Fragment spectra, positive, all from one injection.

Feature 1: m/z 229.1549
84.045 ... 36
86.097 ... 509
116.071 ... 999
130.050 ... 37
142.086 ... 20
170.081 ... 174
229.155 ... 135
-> [M+H]+ of C11H20N2O3; a weak lead is H-Ile-Pro-OH, CCC(C)C(N)C(=O)N1CCCC1C(=O)O or something close to it. Likely class: Carboxylic acids and derivatives. Observed at 1.1 min.
Possible structures for C11H20N2O3 [M+H]+ (probability): H-Ile-Pro-OH, CCC(C)C(N)C(=O)N1CCCC1C(=O)O, p=0.18; Leucylproline, CC(C)CC(N)C(=O)N1CCCC1C(=O)O, p=0.14; something else, p=0.68
Peaks: 86.097 = C5H12N+; 116.071 = C5H10NO2+; 170.081 = C8H12NO3+ loss of C3H9N; 229.155 = C11H21N2O3+ precursor

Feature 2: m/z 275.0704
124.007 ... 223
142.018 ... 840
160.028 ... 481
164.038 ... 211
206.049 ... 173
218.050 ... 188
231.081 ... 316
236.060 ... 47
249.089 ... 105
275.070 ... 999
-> Likely calcium adduct ion: CaC12H15N2O3+. Observed at 1.1 min.

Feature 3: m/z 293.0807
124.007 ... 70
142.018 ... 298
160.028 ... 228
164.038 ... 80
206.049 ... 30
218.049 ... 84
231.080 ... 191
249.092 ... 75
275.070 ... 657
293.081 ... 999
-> Likely calcium adduct ion: CaC12H17N2O4+. Observed at 1.1 min.

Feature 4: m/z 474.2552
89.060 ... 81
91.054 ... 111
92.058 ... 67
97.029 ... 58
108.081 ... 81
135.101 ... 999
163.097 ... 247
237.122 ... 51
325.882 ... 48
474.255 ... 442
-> Candidate ion formulas, none certain: C19H40NO12+ (80% of fragment height). Under C19H40NO12+: peaks explained: 163.097 C7H15O4+, 135.101 C6H15O3+, 97.029 C5H5O2+, 91.054 C7H7+, 89.060 C4H9O2+. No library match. Observed at 1.2 min.

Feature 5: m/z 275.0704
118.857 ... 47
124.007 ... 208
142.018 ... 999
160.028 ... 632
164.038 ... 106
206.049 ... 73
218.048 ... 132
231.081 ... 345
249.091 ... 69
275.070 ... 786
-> Likely calcium adduct ion: CaC12H15N2O3+. Observed at 1.3 min.

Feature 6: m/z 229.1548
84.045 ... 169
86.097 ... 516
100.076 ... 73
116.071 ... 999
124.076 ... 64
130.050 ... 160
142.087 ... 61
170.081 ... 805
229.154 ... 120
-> [M+H]+ of C11H20N2O3; a weak lead is H-Ile-Pro-OH, CCC(C)C(N)C(=O)N1CCCC1C(=O)O or something close to it. Likely class: Carboxylic acids and derivatives. Observed at 1.3 min.
Possible structures for C11H20N2O3 [M+H]+ (probability): H-Ile-Pro-OH, CCC(C)C(N)C(=O)N1CCCC1C(=O)O, p=0.13; Leucylproline, CC(C)CC(N)C(=O)N1CCCC1C(=O)O, p=0.13; something else, p=0.74
Peaks: 84.045 = C4H6NO+; 86.097 = C5H12N+; 100.076 = C5H10NO+; 116.071 = C5H10NO2+; 124.076 = C7H10NO+; 130.050 = C5H8NO3+ loss of C6H13N; 142.087 = C7H12NO2+ loss of C4H9NO; 170.081 = C8H12NO3+ loss of C3H9N; 229.154 = C11H21N2O3+ precursor

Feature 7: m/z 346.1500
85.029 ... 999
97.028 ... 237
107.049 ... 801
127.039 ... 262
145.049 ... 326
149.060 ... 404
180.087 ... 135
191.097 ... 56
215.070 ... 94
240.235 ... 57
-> [M+NH4]+ of C15H20O8; a weak lead is O=C(O)CCc1ccc(OC2OC(CO)C(O)C(O)C2O)cc1 or something close to it. Observed at 1.4 min.
Possible structures for C15H20O8 [M+NH4]+ (probability): O=C(O)CCc1ccc(OC2OC(CO)C(O)C(O)C2O)cc1, p=0.59; COC(=O)Cc1ccc(OC2OC(CO)C(O)C(O)C2O)cc1, p=0.11; Dihydromelilotoside, O=C(O)CCc1ccccc1OC1OC(CO)C(O)C(O)C1O, p=0.04; something else, p=0.26
Peaks: 85.029 = C4H5O2+; 97.028 = C5H5O2+; 107.049 = C7H7O+; 127.039 = C6H7O3+; 145.049 = C6H9O4+; 149.060 = C9H9O2+; 180.087 = C6H14NO5+; 215.070 = C13H11O3+

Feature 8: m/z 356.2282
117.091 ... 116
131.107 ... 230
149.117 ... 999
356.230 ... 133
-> Candidate ion formulas, none certain: C15H34NO8+ (89% of fragment height). Top candidate: [M+NH4]+ of C15H30O8. Under C15H34NO8+: fragments: 149.117 C7H17O3+, 131.107 C7H15O2+, 117.091 C6H13O2+. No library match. Observed at 1.4 min.

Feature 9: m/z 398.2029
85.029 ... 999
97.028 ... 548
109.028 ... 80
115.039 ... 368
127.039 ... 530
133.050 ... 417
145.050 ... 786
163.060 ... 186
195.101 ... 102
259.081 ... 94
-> [M+NH4]+ of C16H28O10; a weak lead is C=C(C)CCOC1OC(COC2OCC(O)C(O)C2O)C(O)C(O)C1O or something close to it. Likely class: Fatty Acyls. Observed at 1.7 min.
Possible structures for C16H28O10 [M+NH4]+ (probability): C=C(C)CCOC1OC(COC2OCC(O)C(O)C2O)C(O)C(O)C1O, p=0.08; C=C(C)CCOC1OC(COC2OC(CO)C(O)C2O)C(O)C(O)C1O, p=0.05; CCC=CCOC1OC(COC2OCC(O)C(O)C2O)C(O)C(O)C1O, p=0.05; something else, p=0.82
Peaks: 85.029 = C4H5O2+; 97.028 = C5H5O2+; 109.028 = C6H5O2+; 115.039 = C5H7O3+; 127.039 = C6H7O3+; 133.050 = C5H9O4+; 145.050 = C6H9O4+; 163.060 = C6H11O5+; 195.101 = C11H15O3+

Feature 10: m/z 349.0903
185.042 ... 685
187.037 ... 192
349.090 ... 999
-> Likely formula C15H18O8 ([M+Na]+, ion C15H18NaO8+). This scan alone may not settle the call. Observed at 1.7 min.
Possible structures for C15H18O8 [M+Na]+ (probability): O=C(O)C=Cc1ccc(OC2OC(CO)C(O)C(O)C2O)cc1, p=0.30; Coumaroyl Hexoside, O=C(C=Cc1ccc(O)cc1)OC1OC(CO)C(O)C(O)C1O, p=0.09; O=C(O)C=Cc1ccccc1OC1OC(CO)C(O)C(O)C1O, p=0.06; something else, p=0.55
Peaks: 185.042 = C6H10NaO5+; 187.037 = C9H8NaO3+; 349.090 = C15H18NaO8+ precursor

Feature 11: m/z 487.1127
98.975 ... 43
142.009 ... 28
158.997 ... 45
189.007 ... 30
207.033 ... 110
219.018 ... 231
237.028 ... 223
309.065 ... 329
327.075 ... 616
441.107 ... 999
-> Reads as metal adduct ion. Observed at 1.8 min.

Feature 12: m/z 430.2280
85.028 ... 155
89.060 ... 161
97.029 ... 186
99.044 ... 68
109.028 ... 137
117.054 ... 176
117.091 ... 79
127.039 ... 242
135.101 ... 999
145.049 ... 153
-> Likely formula C17H32O11 ([M+NH4]+, ion C17H36NO11+). Observed at 1.9 min.
Peaks: 85.028 = C4H5O2+; 89.060 = C4H9O2+; 97.029 = C5H5O2+; 99.044 = C5H7O2+; 109.028 = C6H5O2+; 117.054 = C5H9O3+; 117.091 = C6H13O2+; 127.039 = C6H7O3+; 135.101 = C6H15O3+; 145.049 = C6H9O4+

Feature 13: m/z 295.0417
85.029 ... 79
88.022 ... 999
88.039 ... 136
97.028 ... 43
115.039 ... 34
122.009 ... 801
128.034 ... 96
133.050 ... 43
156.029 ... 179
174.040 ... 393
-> Tentative composition C9H15N2O5S2+. Another ion of the same compound would help confirm this. Observed at 1.9 min.
Peaks: 85.029 = C4H5O2+; 88.022 = C3H6NS+; 88.039 = C3H6NO2+; 97.028 = C5H5O2+; 128.034 = C5H6NO3+; 133.050 = C5H9O4+; 156.029 = C6H6NO4+

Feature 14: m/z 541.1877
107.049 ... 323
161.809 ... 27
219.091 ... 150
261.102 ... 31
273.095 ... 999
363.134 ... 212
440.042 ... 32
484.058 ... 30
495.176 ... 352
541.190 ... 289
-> Likely formula C23H34O13 ([M+Na]+, ion C23H34NaO13+). This scan alone may not settle the call. Observed at 2.1 min.
Peaks: 107.049 = C7H7O+; 273.095 = C10H18NaO7+; 541.190 = C23H34NaO13+ precursor

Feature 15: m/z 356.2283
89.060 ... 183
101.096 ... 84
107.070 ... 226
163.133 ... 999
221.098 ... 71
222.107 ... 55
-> Tentative composition C15H34NO8+. Observed at 2.2 min.
Peaks: 89.060 = C4H9O2+; 101.096 = C6H13O+; 107.070 = C4H11O3+; 163.133 = C8H19O3+

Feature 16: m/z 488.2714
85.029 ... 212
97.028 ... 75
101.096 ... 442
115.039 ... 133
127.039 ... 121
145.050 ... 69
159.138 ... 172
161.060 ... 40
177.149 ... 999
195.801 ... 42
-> Tentative composition C20H42NO12+. Observed at 2.4 min.
Peaks: 85.029 = C4H5O2+; 97.028 = C5H5O2+; 101.096 = C6H13O+; 115.039 = C5H7O3+; 127.039 = C6H7O3+; 145.050 = C6H9O4+; 159.138 = C9H19O2+; 177.149 = C9H21O3+

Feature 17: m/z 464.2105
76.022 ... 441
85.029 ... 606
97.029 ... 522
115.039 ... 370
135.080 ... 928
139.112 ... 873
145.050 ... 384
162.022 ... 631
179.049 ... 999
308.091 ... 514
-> Tentative composition C18H35NNaO11+. Another ion of the same compound would help confirm this. Observed at 2.4 min.
Peaks: 85.029 = C4H5O2+; 97.029 = C5H5O2+; 115.039 = C5H7O3+; 135.080 = C9H11O+; 139.112 = C9H15O+; 145.050 = C6H9O4+; 179.049 = C13H7O+

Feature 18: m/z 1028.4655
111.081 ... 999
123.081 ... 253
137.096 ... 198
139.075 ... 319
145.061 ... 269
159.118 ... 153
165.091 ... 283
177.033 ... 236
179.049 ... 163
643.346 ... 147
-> Fragments with one fitting formula: 165.091 C10H13O2+, 145.061 C5H9N2O3+, 139.075 C8H11O2+, 137.096 C9H13O+, 123.081 C8H11O+, 111.081 C7H11O+. No formula scored well. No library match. Observed at 2.7 min.

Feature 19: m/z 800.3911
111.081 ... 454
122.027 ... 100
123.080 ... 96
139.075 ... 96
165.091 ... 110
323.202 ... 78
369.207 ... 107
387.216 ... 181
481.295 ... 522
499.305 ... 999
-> Tentative composition C39H62NO14S+. Observed at 2.8 min.
Peaks: 111.081 = C7H11O+; 122.027 = C3H8NO2S+; 123.080 = C8H11O+; 139.075 = C8H11O2+; 165.091 = C10H13O2+; 369.207 = C23H29O4+; 387.216 = C23H31O5+; 481.295 = C30H41O5+; 499.305 = C30H43O6+

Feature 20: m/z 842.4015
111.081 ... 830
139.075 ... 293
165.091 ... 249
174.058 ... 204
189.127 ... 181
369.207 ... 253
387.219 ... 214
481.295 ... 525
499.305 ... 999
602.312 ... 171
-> Tentative composition C41H64NO15S+. Observed at 3.0 min.
Peaks: 111.081 = C7H11O+; 139.075 = C8H11O2+; 165.091 = C10H13O2+; 174.058 = C7H12NO2S+; 189.127 = C13H17O+; 369.207 = C23H29O4+; 387.219 = C26H29NO2+•; 481.295 = C30H41O5+; 499.305 = C30H43O6+; 602.312 = C30H50O10S+•

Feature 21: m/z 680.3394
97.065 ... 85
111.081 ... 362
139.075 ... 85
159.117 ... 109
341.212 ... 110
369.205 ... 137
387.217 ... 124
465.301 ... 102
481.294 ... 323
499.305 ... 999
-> Fragments with one fitting formula: 159.117 C12H15+, 139.075 C8H11O2+, 111.081 C7H11O+, 97.065 C6H9O+. No formula scored well. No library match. Observed at 3.4 min.

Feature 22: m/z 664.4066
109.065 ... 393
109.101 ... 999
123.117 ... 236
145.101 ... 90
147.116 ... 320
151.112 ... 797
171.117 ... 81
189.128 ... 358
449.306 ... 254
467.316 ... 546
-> Likely formula C36H54O10 ([M+NH4]+, ion C36H58NO10+). Observed at 3.6 min.
Peaks: 109.065 = C7H9O+; 109.101 = C8H13+; 123.117 = C9H15+; 145.101 = C11H13+; 147.116 = C11H15+; 151.112 = C10H15O+; 171.117 = C13H15+; 189.128 = C13H17O+; 467.316 = C30H43O4+

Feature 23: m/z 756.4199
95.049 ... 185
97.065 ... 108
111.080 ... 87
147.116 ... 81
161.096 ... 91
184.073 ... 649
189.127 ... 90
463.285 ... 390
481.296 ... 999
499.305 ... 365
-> Fragments with one fitting formula: 111.080 C7H11O+, 97.065 C6H9O+, 95.049 C6H7O+. No formula scored well. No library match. Observed at 3.6 min.

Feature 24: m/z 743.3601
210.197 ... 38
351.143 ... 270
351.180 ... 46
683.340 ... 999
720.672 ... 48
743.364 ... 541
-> Likely Cucurbitacin B 2-O-beta-D-glucoside, CC(=O)OC(C)(C)C=CC(=O)C(C)(O)C1C(O)CC2(C)C3CC=C4C(CC(OC5OC(CO)C(O)C(O)C5O)C(=O)C4(C)C)C3(C)C(=O)CC12C or a close isomer (C38H56O13, [M+Na]+). Likely class: Steroids and steroid derivatives. Observed at 3.7 min.
Possible structures for C38H56O13 [M+Na]+ (probability): Cucurbitacin B 2-O-beta-D-glucoside, CC(=O)OC(C)(C)C=CC(=O)C(C)(O)C1C(O)CC2(C)C3CC=C4C(CC(OC5OC(CO)C(O)C(O)C5O)C(=O)C4(C)C)C3(C)C(=O)CC12C, p=0.49; CC(=O)OC(C)(C)C=CC(=O)C(C)(O)C1C(OC2OC(CO)C(O)C(O)C2O)CC2(C)C3CC=C4C(CC(O)C(=O)C4(C)C)C3(C)C(=O)CC12C, p=0.05; CC(=O)OC(C)(C)C=CC(=O)C(C)(O)C1C(O)CC2(C)C3CC=C4C(CC5OC6OC(CO)C(O)C(O)C6OC5(O)C4(C)C)C3(C)C(=O)CC12C, p=0.05; something else, p=0.41
Peaks: 351.180 = C19H27O6+; 683.340 = C36H52NaO11+ loss of C2H4O2; 743.364 = C38H56NaO13+ precursor

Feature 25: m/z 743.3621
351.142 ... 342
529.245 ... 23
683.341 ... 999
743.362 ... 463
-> Likely Cucurbitacin B 2-O-beta-D-glucoside, CC(=O)OC(C)(C)C=CC(=O)C(C)(O)C1C(O)CC2(C)C3CC=C4C(CC(OC5OC(CO)C(O)C(O)C5O)C(=O)C4(C)C)C3(C)C(=O)CC12C or a close isomer (C38H56O13, [M+Na]+). Likely class: Steroids and steroid derivatives. Observed at 3.7 min.
Possible structures for C38H56O13 [M+Na]+ (probability): Cucurbitacin B 2-O-beta-D-glucoside, CC(=O)OC(C)(C)C=CC(=O)C(C)(O)C1C(O)CC2(C)C3CC=C4C(CC(OC5OC(CO)C(O)C(O)C5O)C(=O)C4(C)C)C3(C)C(=O)CC12C, p=0.49; CC(=O)OC(C)(C)C=CC(=O)C(C)(O)C1C(OC2OC(CO)C(O)C(O)C2O)CC2(C)C3CC=C4C(CC(O)C(=O)C4(C)C)C3(C)C(=O)CC12C, p=0.05; CC(=O)OC(C)(C)C=CC(=O)C(C)(O)C1C(O)CC2(C)C3CC=C4C(CC5OC6OC(CO)C(O)C(O)C6OC5(O)C4(C)C)C3(C)C(=O)CC12C, p=0.05; something else, p=0.41
Peaks: 351.142 = C16H24NaO7+; 683.341 = C36H52NaO11+ loss of C2H4O2; 743.362 = C38H56NaO13+ precursor

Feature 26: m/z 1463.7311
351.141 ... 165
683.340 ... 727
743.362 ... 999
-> Tentative composition C76H112NaO26+. Much of the strong signal is not assigned to this ion. Observed at 3.7 min.

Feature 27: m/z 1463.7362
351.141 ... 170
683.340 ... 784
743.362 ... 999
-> Tentative composition C76H112NaO26+. Much of the strong signal is not assigned to this ion. Observed at 3.7 min.

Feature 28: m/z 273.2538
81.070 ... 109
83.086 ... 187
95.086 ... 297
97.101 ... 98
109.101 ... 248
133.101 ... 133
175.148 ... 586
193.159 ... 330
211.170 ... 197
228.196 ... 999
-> Precursor loses C2H7N to 228.196. Fragments with one fitting formula: 109.101 C8H13+, 97.101 C7H13+, 95.086 C7H11+, 83.086 C6H11+, 81.070 C6H9+. Candidate ion formulas, none certain: C15H33N2O2+ (65% of fragment height). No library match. Observed at 4.1 min.

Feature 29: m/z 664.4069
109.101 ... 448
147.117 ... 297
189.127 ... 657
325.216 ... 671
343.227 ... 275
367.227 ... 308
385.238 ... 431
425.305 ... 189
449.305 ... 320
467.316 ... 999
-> Likely formula C36H54O10 ([M+NH4]+, ion C36H58NO10+). Likely class: Steroids and steroid derivatives. Observed at 4.2 min.
Possible structures for C36H54O10 [M+NH4]+ (probability): CC(C)=CC1CC(C)(O)C2C(CC3(C)C4CC=C5C(CC(OC6OC(CO)C(O)C(O)C6O)C(=O)C5(C)C)C4(C)C(=O)CC23C)O1 (in silico), p=0.12; something else, p=0.88
Peaks: 109.101 = C8H13+; 147.117 = C11H15+; 189.127 = C13H17O+; 325.216 = C22H29O2+; 343.227 = C22H31O3+; 367.227 = C24H31O3+; 385.238 = C24H33O4+; 425.305 = C28H41O3+; 467.316 = C30H43O4+

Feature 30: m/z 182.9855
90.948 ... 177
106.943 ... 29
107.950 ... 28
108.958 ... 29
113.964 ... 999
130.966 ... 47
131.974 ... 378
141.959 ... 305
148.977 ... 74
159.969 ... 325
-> Reads as inorganic or metal-containing ion. Observed at 4.4 min.

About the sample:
Source: Cucumis melo and Bacillus subtilis
MS platform: Q Exactive
Preparation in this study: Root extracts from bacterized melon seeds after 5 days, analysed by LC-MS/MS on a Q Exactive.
This injection: time: 5 days; setting: root position: extremo; strain: FZB42; material: seed root
Project: Bacterized roots 3
Keywords: bacterial interactions
